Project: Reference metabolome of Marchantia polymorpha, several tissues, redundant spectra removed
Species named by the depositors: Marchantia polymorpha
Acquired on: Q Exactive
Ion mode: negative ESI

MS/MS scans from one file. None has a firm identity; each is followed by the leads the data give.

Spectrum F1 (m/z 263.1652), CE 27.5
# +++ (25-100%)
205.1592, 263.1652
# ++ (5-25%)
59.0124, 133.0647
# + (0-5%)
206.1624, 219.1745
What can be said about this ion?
C16H23O3-; most likely C16H24O3 as [M-H]-. No structure assigned.

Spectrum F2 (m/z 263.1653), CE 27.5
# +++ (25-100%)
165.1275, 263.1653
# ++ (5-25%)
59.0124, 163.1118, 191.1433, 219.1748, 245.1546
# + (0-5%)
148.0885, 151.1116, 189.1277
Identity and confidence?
Losses from the precursor: H2O to 245.1546. No confident formula. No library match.

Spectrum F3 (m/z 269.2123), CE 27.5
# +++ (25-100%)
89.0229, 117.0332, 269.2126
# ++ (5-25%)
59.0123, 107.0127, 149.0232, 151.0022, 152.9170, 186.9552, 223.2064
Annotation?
Best ion formula, uncertain: C16H29O3-.

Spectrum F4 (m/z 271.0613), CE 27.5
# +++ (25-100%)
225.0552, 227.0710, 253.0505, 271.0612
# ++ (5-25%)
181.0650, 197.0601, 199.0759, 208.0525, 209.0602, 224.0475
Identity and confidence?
Losses from the precursor: H2O to 253.0505, CO2 to 227.0710. No confident formula. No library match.

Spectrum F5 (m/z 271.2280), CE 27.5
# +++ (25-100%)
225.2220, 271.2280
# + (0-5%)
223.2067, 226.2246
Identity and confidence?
Composition C16H31O3-; not identified further.

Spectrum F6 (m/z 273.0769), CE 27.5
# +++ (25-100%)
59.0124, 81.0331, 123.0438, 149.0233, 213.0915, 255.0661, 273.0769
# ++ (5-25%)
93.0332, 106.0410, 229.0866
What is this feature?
Composition C15H13O5-; not identified further.

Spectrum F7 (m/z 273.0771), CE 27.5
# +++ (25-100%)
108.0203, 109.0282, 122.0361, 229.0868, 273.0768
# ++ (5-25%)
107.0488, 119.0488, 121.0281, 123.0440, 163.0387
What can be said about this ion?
Best ion formula, uncertain: C15H13O5-.

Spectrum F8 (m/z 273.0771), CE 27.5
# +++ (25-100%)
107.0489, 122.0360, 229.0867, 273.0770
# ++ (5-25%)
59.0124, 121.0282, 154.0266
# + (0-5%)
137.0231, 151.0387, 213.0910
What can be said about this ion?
Composition C15H13O5-; not identified further.

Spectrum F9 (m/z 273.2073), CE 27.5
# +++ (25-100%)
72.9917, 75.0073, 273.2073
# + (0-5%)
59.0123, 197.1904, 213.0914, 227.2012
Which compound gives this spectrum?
Composition C15H29O4-; not identified further.

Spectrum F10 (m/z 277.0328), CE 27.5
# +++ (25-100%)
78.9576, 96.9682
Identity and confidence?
Composition C6H14O10P-; not identified further.

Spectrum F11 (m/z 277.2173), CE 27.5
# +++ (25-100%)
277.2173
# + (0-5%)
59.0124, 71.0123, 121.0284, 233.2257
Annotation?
Composition C18H29O2-; not identified further.

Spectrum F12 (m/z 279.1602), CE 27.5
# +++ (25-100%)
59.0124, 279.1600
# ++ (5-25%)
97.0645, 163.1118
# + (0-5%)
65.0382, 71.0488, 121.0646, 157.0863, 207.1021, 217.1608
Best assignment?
C16H23O4-; most likely C16H24O4 as [M-H]-. No structure assigned.

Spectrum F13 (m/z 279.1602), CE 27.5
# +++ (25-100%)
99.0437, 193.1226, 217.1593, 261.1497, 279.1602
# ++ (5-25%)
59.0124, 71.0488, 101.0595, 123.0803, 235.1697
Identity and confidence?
C16H23O4-; most likely C16H24O4 as [M-H]-. No structure assigned.

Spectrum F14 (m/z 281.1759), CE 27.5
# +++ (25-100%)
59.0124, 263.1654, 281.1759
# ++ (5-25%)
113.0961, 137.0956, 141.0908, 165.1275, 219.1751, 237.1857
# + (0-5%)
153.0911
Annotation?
Losses from the precursor: H2O to 263.1654, CO2 to 237.1857. No confident formula. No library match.

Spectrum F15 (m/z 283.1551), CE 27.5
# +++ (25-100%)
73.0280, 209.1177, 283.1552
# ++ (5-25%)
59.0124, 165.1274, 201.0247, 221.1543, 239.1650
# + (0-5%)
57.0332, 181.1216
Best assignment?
Best ion formula, uncertain: C15H23O5-. This spectrum alone may not be enough to confirm it.

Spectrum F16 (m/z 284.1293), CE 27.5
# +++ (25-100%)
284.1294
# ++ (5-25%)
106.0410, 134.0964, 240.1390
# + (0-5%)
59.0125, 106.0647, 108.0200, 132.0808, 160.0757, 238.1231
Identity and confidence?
Composition C17H18NO3-; not identified further.

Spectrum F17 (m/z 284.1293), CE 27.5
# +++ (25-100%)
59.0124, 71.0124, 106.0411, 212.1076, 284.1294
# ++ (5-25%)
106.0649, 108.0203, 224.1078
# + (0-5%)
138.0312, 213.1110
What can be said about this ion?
Composition C17H18NO3-; not identified further.

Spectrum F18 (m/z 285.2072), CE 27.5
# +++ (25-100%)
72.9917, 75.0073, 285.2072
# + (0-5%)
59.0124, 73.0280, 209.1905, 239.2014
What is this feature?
Best ion formula, uncertain: C16H29O4-.

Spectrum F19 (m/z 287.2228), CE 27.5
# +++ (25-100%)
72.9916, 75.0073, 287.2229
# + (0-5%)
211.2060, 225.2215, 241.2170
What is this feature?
Composition C16H31O4-; not identified further.

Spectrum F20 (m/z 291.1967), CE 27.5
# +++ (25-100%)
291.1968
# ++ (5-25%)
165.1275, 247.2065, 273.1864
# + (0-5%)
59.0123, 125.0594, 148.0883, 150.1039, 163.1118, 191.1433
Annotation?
Best ion formula, uncertain: C18H27O3-. This spectrum alone may not be enough to confirm it.

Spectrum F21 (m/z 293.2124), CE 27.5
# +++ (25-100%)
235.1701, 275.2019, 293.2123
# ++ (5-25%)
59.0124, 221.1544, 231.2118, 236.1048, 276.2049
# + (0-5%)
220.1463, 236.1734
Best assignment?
Tentatively the lipid FA 18:3;O (C18H30O3, [M-H]-).
Peak formulas, by exact mass: 293.2123 precursor; 275.2019 C18H27O2- (H2O lost); 235.1701 C15H23O2- (C3H6O lost); 231.2118 C17H27- (CH2O3 lost); 221.1544 C14H21O2- (C4H8O lost)

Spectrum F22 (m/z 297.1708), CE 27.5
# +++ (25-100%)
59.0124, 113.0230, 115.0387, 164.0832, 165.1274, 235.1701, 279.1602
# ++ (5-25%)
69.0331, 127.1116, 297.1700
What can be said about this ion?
C16H25O5-; most likely C16H26O5 as [M-H]-. No structure assigned.

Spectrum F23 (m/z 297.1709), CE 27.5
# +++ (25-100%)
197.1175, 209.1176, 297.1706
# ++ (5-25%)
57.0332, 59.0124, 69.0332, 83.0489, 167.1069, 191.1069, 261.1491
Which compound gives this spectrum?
C16H25O5-; most likely C16H26O5 as [M-H]-. No structure assigned.

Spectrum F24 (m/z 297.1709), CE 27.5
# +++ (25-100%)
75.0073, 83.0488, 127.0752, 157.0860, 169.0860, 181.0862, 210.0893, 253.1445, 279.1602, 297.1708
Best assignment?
Losses from the precursor: H2O to 279.1602. No confident formula. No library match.

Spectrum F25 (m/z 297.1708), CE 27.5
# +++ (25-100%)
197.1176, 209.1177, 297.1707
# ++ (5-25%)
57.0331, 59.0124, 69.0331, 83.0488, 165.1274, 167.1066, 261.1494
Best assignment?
C16H25O5-; most likely C16H26O5 as [M-H]-. No structure assigned.

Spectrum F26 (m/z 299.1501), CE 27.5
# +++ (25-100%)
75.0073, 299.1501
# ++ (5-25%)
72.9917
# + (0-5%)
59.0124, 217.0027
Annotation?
C15H23O6-; most likely C15H24O6 as [M-H]-. No structure assigned.

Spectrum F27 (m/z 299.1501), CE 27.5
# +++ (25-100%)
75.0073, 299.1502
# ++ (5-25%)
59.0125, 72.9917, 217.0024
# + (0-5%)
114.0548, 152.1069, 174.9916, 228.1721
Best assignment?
C15H23O6-; most likely C15H24O6 as [M-H]-. No structure assigned.

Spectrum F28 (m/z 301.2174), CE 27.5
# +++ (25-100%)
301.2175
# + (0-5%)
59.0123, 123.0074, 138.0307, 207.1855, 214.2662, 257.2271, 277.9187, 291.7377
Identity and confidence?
Composition C20H29O2-; not identified further.

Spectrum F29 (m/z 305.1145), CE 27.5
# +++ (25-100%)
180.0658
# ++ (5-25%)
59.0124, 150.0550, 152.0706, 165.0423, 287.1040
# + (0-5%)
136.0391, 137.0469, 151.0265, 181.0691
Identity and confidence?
Best ion formula, uncertain: C15H17N2O5-.

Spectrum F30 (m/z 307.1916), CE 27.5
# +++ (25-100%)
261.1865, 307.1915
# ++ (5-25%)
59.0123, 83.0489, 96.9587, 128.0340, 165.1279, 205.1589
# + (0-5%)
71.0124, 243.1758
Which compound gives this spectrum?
Composition C18H27O4-; not identified further.

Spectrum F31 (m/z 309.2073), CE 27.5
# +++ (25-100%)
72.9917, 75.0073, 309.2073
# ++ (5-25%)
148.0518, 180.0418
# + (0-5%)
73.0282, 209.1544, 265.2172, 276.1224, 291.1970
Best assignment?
Composition C18H29O4-; not identified further.

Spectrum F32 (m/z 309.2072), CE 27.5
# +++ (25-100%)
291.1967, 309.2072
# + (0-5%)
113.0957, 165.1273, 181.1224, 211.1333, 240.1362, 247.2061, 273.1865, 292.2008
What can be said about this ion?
Losses from the precursor: H2O to 291.1967. Formula candidates: C18H29O4- (score 0.97, explains 27%). If C18H29O4-: main product ions: 291.1967 C18H27O3-, 273.1865 C18H25O2-. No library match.

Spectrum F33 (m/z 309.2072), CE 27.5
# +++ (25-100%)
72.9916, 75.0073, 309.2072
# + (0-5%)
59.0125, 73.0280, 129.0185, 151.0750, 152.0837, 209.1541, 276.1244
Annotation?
Composition C18H29O4-; not identified further.

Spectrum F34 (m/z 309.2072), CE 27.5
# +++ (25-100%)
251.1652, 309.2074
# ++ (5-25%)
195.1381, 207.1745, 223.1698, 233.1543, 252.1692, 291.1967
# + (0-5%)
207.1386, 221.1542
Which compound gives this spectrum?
Best ion formula, uncertain: C18H29O4-. This spectrum alone may not be enough to confirm it.
Peak formulas, by exact mass: 309.2074 precursor; 291.1967 C18H27O3- (H2O lost); 251.1652 C15H23O3- (C3H6O lost)
